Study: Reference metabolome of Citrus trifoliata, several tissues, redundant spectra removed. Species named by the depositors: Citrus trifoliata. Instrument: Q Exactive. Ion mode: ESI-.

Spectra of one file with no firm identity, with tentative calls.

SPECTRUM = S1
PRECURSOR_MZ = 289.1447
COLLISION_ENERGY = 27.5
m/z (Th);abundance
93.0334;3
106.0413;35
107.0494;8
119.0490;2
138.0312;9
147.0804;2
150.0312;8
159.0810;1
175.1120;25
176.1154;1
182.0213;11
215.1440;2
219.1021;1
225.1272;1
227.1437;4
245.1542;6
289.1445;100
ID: C17H21O4-; most likely C17H22O4 as [M-H]-. No structure assigned.

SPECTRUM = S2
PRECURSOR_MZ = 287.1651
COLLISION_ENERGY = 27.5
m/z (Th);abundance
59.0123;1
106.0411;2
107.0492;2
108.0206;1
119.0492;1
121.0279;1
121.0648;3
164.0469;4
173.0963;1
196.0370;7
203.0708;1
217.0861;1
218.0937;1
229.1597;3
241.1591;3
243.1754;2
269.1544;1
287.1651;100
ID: Composition C18H23O3-; not identified further.

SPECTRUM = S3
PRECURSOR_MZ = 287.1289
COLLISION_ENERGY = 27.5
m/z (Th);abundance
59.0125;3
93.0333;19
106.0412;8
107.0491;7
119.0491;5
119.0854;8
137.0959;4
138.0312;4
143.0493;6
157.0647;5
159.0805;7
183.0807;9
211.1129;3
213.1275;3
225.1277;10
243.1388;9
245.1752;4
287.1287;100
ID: C17H19O4-; most likely C17H20O4 as [M-H]-. No structure assigned.

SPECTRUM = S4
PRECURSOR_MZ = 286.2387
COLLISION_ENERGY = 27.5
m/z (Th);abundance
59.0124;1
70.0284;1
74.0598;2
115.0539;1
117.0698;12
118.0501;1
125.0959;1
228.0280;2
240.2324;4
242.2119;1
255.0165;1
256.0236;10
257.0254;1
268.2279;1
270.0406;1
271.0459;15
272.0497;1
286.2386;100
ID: Composition C16H32NO3-; not identified further.

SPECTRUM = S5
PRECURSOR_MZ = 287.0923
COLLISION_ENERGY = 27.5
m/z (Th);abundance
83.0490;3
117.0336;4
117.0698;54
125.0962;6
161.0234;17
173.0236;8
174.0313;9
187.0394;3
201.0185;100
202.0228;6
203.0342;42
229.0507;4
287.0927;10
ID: C16H15O5-; most likely C16H16O5 as [M-H]-. No structure assigned.

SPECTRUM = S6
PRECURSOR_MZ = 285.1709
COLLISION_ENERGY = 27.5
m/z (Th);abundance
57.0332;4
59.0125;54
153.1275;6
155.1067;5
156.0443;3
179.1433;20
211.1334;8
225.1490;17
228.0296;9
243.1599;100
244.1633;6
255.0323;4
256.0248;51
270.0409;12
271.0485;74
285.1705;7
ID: Tentative composition C15H25O5-.

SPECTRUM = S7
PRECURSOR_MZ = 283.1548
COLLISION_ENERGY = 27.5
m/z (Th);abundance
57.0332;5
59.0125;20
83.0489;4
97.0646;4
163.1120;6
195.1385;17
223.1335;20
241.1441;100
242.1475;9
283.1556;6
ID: Tentative composition C15H23O5-. The call may need more than this one scan.
Peak formulas, by exact mass: 283.1556 C15H23O5- (precursor); 241.1441 C13H21O4-; 223.1335 C13H19O3-; 195.1385 C12H19O2-

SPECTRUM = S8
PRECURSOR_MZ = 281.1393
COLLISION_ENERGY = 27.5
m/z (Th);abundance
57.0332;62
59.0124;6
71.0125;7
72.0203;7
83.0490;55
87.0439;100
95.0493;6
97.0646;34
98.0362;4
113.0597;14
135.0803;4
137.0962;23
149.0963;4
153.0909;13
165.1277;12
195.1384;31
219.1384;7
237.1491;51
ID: Losses from the precursor: CO2 to 237.1491, C3H2O3 to 195.1384.

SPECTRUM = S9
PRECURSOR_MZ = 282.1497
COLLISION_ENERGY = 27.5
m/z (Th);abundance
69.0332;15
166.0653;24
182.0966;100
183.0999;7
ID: Tentative composition C18H20NO2-.

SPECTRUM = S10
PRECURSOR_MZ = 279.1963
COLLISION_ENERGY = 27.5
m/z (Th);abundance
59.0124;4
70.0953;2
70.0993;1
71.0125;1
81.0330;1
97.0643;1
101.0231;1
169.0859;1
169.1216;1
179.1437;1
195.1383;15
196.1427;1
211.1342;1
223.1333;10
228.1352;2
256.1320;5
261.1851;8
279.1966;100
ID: Tentative composition C17H27O3-. The call may need more than this one scan.

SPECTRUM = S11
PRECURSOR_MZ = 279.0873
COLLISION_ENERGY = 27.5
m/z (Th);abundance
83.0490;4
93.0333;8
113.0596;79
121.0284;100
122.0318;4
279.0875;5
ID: Tentative composition C14H15O6-.

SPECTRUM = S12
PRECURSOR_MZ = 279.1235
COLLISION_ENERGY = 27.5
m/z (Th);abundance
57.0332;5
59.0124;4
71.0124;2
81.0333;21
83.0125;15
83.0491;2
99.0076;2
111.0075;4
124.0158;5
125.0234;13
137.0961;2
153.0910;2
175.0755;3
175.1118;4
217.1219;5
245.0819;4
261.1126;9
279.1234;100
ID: Composition C15H19O5-; not identified further.

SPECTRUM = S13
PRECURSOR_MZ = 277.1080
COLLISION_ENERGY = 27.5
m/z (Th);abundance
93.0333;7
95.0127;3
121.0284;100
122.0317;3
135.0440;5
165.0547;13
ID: Composition C15H17O5-; not identified further.

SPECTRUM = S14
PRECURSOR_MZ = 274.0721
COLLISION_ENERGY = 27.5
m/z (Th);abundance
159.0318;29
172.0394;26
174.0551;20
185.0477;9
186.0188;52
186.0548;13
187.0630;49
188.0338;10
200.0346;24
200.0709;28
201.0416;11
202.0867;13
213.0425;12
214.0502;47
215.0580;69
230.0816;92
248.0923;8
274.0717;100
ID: Composition C14H12NO5-; not identified further.

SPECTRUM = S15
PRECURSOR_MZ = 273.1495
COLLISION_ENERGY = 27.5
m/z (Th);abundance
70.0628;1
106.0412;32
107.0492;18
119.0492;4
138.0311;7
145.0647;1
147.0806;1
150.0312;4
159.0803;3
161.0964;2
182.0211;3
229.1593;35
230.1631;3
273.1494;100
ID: Composition C17H21O3-; not identified further.

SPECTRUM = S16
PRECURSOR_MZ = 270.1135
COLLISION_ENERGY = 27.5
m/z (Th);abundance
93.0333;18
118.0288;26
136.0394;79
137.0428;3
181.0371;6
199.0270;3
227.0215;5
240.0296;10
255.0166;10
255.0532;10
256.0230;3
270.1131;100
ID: C16H16NO3-; most likely C16H17NO3 as [M-H]-. No structure assigned.

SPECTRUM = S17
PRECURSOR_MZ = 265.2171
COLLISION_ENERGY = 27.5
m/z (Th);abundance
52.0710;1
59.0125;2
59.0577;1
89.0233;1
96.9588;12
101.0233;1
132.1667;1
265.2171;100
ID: Tentative composition C17H29O2-.

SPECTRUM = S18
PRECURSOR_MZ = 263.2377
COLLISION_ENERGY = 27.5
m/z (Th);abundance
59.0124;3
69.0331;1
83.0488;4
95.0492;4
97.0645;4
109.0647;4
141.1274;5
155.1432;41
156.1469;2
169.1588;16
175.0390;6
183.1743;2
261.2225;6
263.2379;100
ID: Composition C18H31O-; not identified further.

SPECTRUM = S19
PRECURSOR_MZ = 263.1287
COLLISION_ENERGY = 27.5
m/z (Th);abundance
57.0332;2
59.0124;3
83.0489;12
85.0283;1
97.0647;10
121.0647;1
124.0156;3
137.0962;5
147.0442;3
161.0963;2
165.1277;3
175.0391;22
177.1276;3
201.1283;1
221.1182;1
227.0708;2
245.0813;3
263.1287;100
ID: C15H19O4-; most likely C15H20O4 as [M-H]-. No structure assigned.

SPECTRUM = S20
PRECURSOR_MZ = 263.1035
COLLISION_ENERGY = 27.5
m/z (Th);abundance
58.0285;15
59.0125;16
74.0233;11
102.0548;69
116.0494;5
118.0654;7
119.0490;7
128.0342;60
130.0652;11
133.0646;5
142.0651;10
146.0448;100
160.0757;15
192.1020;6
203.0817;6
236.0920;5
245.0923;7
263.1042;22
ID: C13H15N2O4-; most likely C13H16N2O4 as [M-H]-. No structure assigned.

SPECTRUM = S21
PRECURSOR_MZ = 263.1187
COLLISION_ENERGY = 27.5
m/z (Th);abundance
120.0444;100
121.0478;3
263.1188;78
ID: Tentative composition C17H15N2O-.

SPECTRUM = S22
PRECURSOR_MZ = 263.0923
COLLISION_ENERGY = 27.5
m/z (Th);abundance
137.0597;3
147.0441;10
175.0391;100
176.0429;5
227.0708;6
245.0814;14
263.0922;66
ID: Composition C14H15O5-; not identified further.

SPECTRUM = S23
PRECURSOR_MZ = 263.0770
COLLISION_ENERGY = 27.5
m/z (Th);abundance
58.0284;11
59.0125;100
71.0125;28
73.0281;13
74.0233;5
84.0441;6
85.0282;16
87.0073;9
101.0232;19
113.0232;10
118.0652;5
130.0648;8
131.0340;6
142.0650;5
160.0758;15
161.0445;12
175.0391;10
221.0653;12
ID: C10H15O8-; most likely C10H16O8 as [M-H]-. No structure assigned.

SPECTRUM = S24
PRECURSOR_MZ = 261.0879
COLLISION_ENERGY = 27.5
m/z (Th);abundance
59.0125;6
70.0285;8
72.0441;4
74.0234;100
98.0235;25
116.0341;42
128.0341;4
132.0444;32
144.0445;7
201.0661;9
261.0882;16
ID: Tentative composition C13H13N2O4-. The call may need more than this one scan.

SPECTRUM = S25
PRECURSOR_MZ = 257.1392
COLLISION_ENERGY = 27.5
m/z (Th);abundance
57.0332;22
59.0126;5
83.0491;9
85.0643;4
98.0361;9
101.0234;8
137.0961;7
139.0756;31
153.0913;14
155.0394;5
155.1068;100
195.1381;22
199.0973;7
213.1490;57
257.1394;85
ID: Tentative composition C13H21O5-. The call may need more than this one scan.
